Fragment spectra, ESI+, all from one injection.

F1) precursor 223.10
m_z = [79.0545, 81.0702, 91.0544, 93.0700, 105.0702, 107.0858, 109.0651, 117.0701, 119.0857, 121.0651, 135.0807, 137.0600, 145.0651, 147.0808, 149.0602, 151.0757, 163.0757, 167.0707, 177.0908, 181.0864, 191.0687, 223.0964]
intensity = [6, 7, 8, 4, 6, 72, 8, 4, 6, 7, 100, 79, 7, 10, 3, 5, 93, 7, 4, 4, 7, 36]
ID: By mass alone: 119.0857 C9H11+, 107.0858 C8H11+, 105.0702 C8H9+, 91.0544 C7H7+, 81.0702 C6H9+, 79.0545 C6H7+. Formula: undetermined. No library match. Observed at 4.0 min.

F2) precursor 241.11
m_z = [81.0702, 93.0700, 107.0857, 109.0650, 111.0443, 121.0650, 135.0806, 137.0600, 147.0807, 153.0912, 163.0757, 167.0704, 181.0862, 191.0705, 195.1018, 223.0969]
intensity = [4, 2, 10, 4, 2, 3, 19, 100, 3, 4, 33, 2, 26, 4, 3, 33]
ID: By mass alone: 135.0806 C9H11O+, 107.0857 C8H11+. Formula: undetermined. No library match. Observed at 4.1 min.

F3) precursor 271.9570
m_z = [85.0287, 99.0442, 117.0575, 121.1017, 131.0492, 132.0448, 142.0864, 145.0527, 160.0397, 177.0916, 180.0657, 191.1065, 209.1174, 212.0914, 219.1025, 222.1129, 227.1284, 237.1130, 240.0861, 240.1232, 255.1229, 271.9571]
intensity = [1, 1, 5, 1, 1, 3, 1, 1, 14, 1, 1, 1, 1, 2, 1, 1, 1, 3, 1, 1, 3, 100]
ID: Formula: undetermined. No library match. Observed at 4.5 min.

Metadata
Source given for the study: environmental samples
Mass spectrometer: Q Exactive
Material: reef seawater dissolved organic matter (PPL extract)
Setting: coral reef, Moorea
Extract: solid-phase extraction (PPL)
Project: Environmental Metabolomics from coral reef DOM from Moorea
